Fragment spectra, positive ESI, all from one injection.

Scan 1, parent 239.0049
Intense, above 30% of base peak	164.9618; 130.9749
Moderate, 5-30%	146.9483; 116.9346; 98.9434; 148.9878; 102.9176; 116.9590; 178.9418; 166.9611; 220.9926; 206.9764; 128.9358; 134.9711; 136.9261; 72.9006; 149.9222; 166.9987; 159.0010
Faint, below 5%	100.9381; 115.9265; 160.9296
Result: Likely inorganic or metal-containing ion. Elutes at 589 s.

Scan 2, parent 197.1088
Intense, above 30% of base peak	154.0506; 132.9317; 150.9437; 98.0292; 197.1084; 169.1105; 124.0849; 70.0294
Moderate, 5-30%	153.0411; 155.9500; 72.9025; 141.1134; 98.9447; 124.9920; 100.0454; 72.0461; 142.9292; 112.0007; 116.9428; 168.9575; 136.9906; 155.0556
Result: Likely inorganic or metal-containing ion. A better scan would help confirm this. Elutes at 584 s.

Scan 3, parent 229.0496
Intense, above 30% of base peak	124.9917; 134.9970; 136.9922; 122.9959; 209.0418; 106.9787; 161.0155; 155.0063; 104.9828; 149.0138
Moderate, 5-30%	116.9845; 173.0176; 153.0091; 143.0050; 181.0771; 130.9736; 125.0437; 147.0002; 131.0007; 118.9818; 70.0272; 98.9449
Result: Precursor loses HF to 209.0418. Elutes at 601 s.

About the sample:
Source: Micrococcus sp.
Acquired on: impact HD
Material: culture extract of skin isolate
Medium: TSB
Setting: human skin isolate
Extract: SPE HLB, 100% MeOH elution
Data set: Human Skin Microbiome Isolates
Keywords: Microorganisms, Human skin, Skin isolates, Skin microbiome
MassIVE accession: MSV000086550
